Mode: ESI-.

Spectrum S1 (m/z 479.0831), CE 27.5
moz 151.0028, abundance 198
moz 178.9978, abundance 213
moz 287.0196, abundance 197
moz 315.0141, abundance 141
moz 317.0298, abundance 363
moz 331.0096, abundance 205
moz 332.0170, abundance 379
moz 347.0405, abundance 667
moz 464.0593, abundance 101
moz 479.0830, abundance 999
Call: [M-H]- of C21H20O13; a weak lead is Myricetin-3-O-galactoside, O=c1c(OC2OC(CO)C(O)C(O)C2O)c(-c2cc(O)c(O)c(O)c2)oc2cc(O)cc(O)c12 or something close to it. Class: Flavonoids. Confidence 0.56.
Peaks:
- 317.0298 C15H9O8-
- 332.0170 C15H8O9-•
- 347.0405 C16H11O9-
- 464.0593 C20H16O13-•
- 479.0830 precursor

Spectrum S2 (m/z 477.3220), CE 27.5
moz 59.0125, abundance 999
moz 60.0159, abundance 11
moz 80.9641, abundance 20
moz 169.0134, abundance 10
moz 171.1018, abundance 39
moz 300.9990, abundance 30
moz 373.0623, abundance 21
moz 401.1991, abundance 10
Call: Ion formula C28H45O6-; adduct and structure open.

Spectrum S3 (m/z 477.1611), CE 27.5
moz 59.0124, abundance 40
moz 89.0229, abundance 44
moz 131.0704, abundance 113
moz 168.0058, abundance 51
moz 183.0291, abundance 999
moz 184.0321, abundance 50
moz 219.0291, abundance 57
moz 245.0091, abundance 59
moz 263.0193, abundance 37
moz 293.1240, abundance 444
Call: Ion formula probably C20H29O13-. Confidence 0.83.
Peaks:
- 131.0704 C6H11O3-
- 183.0291 C8H7O5-
- 219.0291 C11H7O5-
- 293.1240 C12H21O8-

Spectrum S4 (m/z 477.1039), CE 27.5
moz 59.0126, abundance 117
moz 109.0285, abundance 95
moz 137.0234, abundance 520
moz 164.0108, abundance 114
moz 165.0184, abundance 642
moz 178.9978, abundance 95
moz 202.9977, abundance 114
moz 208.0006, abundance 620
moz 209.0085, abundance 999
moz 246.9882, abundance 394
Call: Ion C22H21O12-, likely [M-H]- of C22H22O12; structure open. Confidence 0.81.
Peaks:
- 165.0184 C8H5O4-
- 209.0085 C9H5O6-

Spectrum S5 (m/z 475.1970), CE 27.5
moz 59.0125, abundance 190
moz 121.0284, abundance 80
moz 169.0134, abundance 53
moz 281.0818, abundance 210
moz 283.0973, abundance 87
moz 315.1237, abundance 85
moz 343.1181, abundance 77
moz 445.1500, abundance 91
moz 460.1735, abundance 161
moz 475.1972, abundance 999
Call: Ion C25H31O9-, likely [M-H]- of C25H32O9; structure open. Confidence 0.71.
Peaks:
- 169.0134 C7H5O5-
- 281.0818 C17H13O4-
- 283.0973 C17H15O4-
- 315.1237 C18H19O5-
- 343.1181 C19H19O6-
- 445.1500 C23H25O9-
- 460.1735 C24H28O9-•
- 475.1972 precursor

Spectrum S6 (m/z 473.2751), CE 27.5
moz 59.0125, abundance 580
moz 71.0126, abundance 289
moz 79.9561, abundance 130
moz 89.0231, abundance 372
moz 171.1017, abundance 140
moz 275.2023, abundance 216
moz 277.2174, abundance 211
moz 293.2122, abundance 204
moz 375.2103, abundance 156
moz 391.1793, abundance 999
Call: Ion formula probably C24H41O9-. This spectrum alone may not be enough to confirm it.

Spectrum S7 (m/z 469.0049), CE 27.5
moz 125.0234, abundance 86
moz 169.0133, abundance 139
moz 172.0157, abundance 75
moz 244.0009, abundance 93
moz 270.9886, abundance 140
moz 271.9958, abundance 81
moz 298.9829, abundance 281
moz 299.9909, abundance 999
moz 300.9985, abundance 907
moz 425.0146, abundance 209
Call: [M-H]- of C21H10O13; a weak lead is Valoneic acid dilactone, O=C(O)c1cc(O)c(O)c(O)c1Oc1cc2c(=O)oc3c(O)c(O)cc4c(=O)oc(c1O)c2c34 or something close to it. Confidence 0.50.
Candidates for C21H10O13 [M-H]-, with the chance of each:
- Valoneic acid dilactone, O=C(O)c1cc(O)c(O)c(O)c1Oc1cc2c(=O)oc3c(O)c(O)cc4c(=O)oc(c1O)c2c34: 0.26
- O=C(O)c1cc(Oc2cc3c(=O)oc4c(O)c(O)cc5c(=O)oc(c2O)c3c45)c(O)c(O)c1O: 0.05
- Sanguisorbic acid dilactone, O=C(O)c1cc(O)c(O)c(Oc2c(O)c(=O)c3oc(O)c4cc(O)c(=O)c5oc(O)c2c3c45)c1: 0.04
- none of these: 0.65

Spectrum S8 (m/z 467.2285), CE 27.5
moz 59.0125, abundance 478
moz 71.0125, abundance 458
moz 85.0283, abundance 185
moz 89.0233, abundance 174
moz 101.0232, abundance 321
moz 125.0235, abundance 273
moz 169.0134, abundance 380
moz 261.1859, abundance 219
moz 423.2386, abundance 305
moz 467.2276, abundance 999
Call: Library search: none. No formula scored well. Precursor loses CO2 to 423.2386.

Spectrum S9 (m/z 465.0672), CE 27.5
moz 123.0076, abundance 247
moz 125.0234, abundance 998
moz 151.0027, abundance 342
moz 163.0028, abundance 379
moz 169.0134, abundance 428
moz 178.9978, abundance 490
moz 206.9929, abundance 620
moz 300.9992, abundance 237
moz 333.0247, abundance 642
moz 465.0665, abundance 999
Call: Ion C20H17O13-, likely [M-H]- of C20H18O13; structure open. Confidence 0.77.
Peaks:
- 169.0134 C7H5O5-
- 333.0247 C15H9O9-
- 465.0665 precursor

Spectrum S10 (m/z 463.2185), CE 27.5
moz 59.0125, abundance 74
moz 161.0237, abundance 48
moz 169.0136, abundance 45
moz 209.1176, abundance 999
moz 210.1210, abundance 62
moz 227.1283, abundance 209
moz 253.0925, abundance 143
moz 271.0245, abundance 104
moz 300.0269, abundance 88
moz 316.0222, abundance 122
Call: Ion formula probably C21H35O11-. This spectrum alone may not be enough to confirm it. Confidence 0.64.
Peaks:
- 161.0237 C9H5O3-
- 169.0136 C7H5O5-
- 209.1176 C12H17O3-
- 227.1283 C12H19O4-
- 253.0925 C9H17O8-

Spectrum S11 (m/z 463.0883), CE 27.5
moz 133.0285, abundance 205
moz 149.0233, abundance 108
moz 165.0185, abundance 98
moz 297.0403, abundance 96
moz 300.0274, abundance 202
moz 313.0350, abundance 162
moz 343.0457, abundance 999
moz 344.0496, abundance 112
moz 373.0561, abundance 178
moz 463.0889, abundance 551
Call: [M-H]- of C21H20O12; a weak lead is O=c1c(O)c(-c2ccc(O)c(O)c2)oc2c(C3OC(CO)C(O)C(O)C3O)c(O)cc(O)c12 or something close to it. Confidence 0.50.
Peaks:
- 165.0185 C8H5O4-
- 297.0403 C16H9O6-
- 300.0274 C15H8O7-•
- 313.0350 C16H9O7-
- 343.0457 C17H11O8-
- 373.0561 C18H13O9-
- 463.0889 precursor

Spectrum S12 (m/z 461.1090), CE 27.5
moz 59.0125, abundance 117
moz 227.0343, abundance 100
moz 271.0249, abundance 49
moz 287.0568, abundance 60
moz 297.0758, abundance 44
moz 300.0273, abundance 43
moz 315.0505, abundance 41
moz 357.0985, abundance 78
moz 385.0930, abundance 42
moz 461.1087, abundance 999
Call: Ion C22H21O11-, likely [M-H]- of C22H22O11; structure open. Confidence 0.95.
Peaks:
- 227.0343 C13H7O4-
- 287.0568 C15H11O6-
- 297.0758 C17H13O5-
- 300.0273 C15H8O7-•
- 315.0505 C16H11O7-
- 357.0985 C19H17O7-
- 385.0930 C20H17O8-
- 461.1087 precursor

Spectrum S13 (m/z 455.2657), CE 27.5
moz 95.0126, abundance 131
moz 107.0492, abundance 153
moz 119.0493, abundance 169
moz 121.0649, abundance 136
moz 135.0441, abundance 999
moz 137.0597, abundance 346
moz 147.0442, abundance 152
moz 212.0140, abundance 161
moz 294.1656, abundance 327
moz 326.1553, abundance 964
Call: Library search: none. Candidate ion formulas, none certain: C25H35N4O4- (score 0.19, explains 70%).

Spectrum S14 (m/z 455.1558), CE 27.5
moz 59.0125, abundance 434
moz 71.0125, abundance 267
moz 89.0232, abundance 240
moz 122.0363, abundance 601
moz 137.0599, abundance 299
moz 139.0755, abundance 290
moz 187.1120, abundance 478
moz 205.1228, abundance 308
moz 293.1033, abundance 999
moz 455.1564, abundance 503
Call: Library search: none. No formula scored well. Precursor loses C6H10O5 to 293.1033. Low-mass fragments fit 122.0363 C5H4N3O-.

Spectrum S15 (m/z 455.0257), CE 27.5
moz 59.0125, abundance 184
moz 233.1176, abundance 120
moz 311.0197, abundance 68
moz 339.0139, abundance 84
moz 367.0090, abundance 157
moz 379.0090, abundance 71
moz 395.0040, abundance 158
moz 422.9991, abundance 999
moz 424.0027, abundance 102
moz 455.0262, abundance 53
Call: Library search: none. No formula scored well. Precursor loses CH4O to 422.9991, C2H4O2 to 395.0040.

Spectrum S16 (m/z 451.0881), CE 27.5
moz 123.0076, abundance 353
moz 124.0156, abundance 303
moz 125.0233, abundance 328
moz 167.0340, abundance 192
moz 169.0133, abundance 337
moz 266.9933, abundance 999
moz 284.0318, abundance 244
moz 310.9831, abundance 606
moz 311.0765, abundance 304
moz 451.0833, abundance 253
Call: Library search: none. No formula scored well.

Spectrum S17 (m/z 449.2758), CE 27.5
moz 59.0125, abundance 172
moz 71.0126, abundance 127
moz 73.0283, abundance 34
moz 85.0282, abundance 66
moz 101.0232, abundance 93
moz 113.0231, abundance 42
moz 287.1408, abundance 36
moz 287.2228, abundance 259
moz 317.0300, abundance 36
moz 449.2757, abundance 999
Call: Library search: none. Candidate ion formulas, none certain: C23H37N4O5- (score 0.54, explains 86%). The first would be C23H38N4O5 as [M-H]-. Under C23H37N4O5-: assigned ions: 287.2228 C16H31O4-, 287.1408 C16H19N2O3-. Precursor loses C6H10O5 to 287.2228.

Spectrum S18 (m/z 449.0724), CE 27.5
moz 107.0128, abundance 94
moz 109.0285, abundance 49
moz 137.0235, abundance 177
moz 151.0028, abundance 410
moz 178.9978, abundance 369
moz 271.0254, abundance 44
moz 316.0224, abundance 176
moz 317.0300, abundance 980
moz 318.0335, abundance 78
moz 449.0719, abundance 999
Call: [M-H]- of C20H18O12; probably Myricetin-3-O-xyloside, O=c1c(OC2OCC(O)C(O)C2O)c(-c2cc(O)c(O)c(O)c2)oc2cc(O)cc(O)c12 or a near isomer. Class: Flavonoids. Confidence 0.74.
Peaks:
- 137.0235 C7H5O3-
- 316.0224 C15H8O8-•
- 317.0300 C15H9O8-
- 449.0719 precursor

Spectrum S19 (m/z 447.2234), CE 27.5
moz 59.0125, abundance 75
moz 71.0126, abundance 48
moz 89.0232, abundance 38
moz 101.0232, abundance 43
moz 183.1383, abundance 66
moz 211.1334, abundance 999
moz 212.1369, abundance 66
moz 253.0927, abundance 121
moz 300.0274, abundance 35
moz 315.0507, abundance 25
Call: Ion C21H35O10-, likely [M-H]- of C21H36O10; structure open. Confidence 0.86.
Peaks:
- 183.1383 C11H19O2-
- 211.1334 C12H19O3-
- 253.0927 C9H17O8-

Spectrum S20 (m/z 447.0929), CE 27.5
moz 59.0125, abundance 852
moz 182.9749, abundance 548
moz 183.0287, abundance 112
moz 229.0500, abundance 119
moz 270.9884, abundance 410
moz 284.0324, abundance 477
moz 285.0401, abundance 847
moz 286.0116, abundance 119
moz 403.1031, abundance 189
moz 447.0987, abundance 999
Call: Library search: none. No formula scored well. Precursor loses CO2 to 403.1031, C6H10O5 to 285.0401.

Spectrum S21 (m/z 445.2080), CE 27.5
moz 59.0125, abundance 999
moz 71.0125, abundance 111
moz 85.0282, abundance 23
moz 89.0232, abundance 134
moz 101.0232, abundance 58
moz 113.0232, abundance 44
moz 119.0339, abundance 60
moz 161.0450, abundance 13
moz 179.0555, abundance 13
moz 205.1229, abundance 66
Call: Ion formula probably C21H33O10-. This spectrum alone may not be enough to confirm it.

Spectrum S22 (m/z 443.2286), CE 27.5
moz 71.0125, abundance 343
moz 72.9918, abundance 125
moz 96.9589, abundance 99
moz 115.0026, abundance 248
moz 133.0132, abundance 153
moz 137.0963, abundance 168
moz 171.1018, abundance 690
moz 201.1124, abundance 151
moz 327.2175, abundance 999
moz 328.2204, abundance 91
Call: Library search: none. Candidate ion formulas, none certain: C23H31N4O5- (score 0.09, explains 75%).

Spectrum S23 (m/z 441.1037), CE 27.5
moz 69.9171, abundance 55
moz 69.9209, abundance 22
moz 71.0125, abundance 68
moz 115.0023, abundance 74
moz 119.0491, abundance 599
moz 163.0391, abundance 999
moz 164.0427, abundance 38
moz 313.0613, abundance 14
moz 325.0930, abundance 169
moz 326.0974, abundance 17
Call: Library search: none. No formula scored well.

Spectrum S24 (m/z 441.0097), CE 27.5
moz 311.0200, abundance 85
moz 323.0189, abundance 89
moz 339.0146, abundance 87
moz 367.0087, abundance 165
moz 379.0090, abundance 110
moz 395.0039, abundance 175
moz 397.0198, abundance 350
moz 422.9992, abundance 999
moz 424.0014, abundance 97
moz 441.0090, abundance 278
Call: Ion formula probably C20H9O12-. Confidence 0.89.

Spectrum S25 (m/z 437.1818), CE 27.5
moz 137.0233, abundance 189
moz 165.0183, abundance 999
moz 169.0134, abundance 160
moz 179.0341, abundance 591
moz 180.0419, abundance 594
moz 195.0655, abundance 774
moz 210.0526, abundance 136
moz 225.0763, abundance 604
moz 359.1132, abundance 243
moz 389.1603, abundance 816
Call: Ion formula C22H29O9-; adduct and structure open. Confidence 0.99.
Peaks:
- 169.0134 C7H5O5-
- 179.0341 C9H7O4-
- 180.0419 C9H8O4-•
- 195.0655 C10H11O4-
- 210.0526 C10H10O5-•
- 225.0763 C11H13O5-
- 359.1132 C19H19O7-
- 389.1603 C21H25O7-

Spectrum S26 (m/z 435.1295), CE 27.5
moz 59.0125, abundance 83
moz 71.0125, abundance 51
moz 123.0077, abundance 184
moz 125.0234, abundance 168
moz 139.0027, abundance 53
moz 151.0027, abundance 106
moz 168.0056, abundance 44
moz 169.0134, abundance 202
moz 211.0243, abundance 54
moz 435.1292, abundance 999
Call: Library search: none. No formula scored well.

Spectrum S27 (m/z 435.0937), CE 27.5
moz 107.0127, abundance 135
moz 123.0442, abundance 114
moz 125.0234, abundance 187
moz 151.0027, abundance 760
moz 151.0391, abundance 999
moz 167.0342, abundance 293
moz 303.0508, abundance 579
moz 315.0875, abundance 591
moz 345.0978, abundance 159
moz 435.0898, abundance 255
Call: Ion C20H19O11-, likely [M-H]- of C20H20O11; structure open. Class: Flavonoids. Confidence 0.87.
Peaks:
- 167.0342 C8H7O4-
- 303.0508 C15H11O7-
- 315.0875 C17H15O6-
- 345.0978 C18H17O7-
- 435.0898 precursor
Candidates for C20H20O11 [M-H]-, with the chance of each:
- taxifolin 3-O-xylopyranoside, O=C1c2c(O)cc(O)cc2OC(c2ccc(O)c(O)c2)C1OC1OCC(O)C(O)C1O: 0.22
- Taxifolin 3-arabinoside, O=C1c2c(O)cc(O)cc2OC(c2ccc(O)c(O)c2)C1OC1OC(CO)C(O)C1O: 0.19
- O=C1c2c(O)cc(O)cc2OC(c2cccc(O)c2O)C1OC1OCC(O)C(O)C1O: 0.04
- none of these: 0.55

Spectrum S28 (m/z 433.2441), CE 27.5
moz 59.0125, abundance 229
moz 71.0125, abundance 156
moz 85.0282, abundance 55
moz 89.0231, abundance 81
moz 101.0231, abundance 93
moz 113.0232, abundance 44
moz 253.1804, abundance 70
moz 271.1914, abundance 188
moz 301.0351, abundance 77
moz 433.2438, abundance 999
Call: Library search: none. Candidate ion formulas, none certain: C22H33N4O5- (score 0.09, explains 88%). Precursor loses C6H10O5 to 271.1914, C6H12O6 to 253.1804.

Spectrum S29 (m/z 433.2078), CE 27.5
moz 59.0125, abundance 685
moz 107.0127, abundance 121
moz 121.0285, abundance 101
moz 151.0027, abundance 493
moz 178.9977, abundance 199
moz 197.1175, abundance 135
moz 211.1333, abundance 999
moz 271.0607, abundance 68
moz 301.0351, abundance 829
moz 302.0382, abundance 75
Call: Ion formula C20H33O10-; adduct and structure open.

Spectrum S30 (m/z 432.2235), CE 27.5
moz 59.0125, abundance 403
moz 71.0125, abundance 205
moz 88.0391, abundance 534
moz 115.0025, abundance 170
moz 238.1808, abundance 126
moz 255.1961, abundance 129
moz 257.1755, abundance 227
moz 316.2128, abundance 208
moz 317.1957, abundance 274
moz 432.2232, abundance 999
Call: Ion formula probably C20H34NO9-.

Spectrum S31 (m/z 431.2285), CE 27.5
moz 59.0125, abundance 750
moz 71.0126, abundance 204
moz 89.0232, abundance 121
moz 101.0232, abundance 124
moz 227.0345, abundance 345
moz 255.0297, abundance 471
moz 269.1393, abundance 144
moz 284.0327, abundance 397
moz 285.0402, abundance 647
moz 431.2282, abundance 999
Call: Ion formula probably C21H35O9-. This spectrum alone may not be enough to confirm it.

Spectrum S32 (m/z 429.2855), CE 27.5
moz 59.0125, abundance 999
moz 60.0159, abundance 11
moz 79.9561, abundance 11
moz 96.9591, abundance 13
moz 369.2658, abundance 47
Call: Ion formula probably C23H41O7-.

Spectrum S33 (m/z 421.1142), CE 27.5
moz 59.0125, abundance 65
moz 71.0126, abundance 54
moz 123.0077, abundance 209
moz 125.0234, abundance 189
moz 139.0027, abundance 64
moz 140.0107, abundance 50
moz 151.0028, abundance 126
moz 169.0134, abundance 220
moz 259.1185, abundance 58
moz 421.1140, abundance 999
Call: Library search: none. No formula scored well.

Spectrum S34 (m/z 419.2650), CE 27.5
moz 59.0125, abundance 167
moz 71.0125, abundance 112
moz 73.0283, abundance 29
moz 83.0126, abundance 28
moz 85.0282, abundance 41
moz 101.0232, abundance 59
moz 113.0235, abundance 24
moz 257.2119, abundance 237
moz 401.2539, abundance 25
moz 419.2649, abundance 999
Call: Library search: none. No formula scored well. Precursor loses H2O to 401.2539, C6H10O5 to 257.2119.
